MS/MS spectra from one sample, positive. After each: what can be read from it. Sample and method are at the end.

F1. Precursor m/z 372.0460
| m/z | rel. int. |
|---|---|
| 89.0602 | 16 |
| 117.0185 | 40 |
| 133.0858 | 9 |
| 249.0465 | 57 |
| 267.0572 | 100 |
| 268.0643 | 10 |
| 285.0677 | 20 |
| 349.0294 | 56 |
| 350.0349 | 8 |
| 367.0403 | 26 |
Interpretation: Low-mass fragments fit 117.0185 C4H5O4+, 89.0602 C4H9O2+. Formula: undetermined. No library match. RT = 61 s

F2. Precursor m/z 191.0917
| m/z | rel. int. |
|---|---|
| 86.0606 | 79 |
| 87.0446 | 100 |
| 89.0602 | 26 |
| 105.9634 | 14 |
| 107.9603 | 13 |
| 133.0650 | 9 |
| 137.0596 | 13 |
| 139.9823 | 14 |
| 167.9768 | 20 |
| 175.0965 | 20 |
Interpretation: Tentative composition C8H15O5+. RT = 42 s

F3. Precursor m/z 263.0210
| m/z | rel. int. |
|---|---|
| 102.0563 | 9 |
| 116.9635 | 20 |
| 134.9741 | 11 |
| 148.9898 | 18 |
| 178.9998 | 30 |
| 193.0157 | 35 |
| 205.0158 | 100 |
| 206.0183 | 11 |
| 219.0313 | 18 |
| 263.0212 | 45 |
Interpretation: Neutral losses: CO2 to 219.0313, C6H10O4 to 116.9635. Formula: undetermined. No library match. RT = 40 s

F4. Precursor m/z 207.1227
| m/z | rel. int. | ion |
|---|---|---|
| 87.0446 | 56 | C4H7O2+ (C5H12O3 lost) |
| 89.0602 | 100 | C4H9O2+ (C5H10O3 lost) |
| 103.0758 | 22 | C5H11O2+ (C4H8O3 lost) |
| 107.0857 | 12 | C8H11+ (CH8O5 lost) |
| 109.0650 | 13 | C7H9O+ (C2H10O4 lost) |
| 109.1013 | 18 | C8H13+ (CH6O5 lost) |
| 131.0704 | 14 | C6H11O3+ (C3H8O2 lost) |
| 133.0860 | 24 |  |
| 149.0962 | 20 |  |
| 189.0765 | 17 |  |
Interpretation: C9H19O5+; most likely C9H18O5 as [M+H]+. No structure assigned. (p = 0.70). RT = 68 s

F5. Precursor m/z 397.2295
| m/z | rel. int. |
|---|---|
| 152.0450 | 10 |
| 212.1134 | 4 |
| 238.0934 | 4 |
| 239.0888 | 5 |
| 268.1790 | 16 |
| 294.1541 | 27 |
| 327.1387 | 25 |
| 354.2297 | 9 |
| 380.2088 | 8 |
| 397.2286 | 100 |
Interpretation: Formula: undetermined. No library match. RT = 73 s

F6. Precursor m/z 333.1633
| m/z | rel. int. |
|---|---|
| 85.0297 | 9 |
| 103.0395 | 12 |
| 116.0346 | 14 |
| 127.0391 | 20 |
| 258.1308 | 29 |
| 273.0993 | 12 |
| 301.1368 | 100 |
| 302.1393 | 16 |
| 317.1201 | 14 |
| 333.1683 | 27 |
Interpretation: Neutral losses: CH4O to 301.1368, C2H5NO2 to 258.1308. Low-mass fragments fit 127.0391 C6H7O3+, 116.0346 C4H6NO3+, 103.0395 C4H7O3+. Formula: undetermined. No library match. RT = 73 s

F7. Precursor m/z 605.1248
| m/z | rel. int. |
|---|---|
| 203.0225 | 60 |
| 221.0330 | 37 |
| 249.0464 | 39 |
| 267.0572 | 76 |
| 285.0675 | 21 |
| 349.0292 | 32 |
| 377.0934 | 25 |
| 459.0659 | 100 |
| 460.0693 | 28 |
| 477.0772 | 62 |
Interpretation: Candidate ion formulas, none certain: C27H29N2O10S2+, score 0.12. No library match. RT = 56 s

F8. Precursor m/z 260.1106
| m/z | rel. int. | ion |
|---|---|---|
| 84.0451 | 3 | C4H6NO+ (C5H13NaO5 lost) |
| 86.0970 | 4 | C5H12N+ (C4H7NaO6 lost) |
| 116.0345 | 3 | C4H6NO3+ (C5H13NaO3 lost) |
| 132.1035 | 3 |  |
| 197.1288 | 3 |  |
| 215.0620 | 4 |  |
| 229.0683 | 30 | C8H14NaO6+ (CH5N lost) |
| 233.0731 | 3 |  |
| 243.1339 | 4 |  |
| 260.1104 | 100 | C9H19NNaO6+ precursor |
Interpretation: [M+Na]+ of C9H19NO6; best candidate, uncertain: 2-[2-[2-(2-hydroxyethoxy)ethoxy]ethoxy]ethyl carbamate, NC(=O)OCCOCCOCCOCCO. Likely class: Carboxylic acids and derivatives. Another ion of the same compound would help confirm this. (p = 0.66). RT = 46 s

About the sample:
Listed for the study as a whole: Homo sapiens, environmental samples
Instrument: Orbitrap (Q-Exactive)
Study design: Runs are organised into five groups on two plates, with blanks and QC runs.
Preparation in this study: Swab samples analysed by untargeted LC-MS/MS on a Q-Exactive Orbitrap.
Sample: material: swab
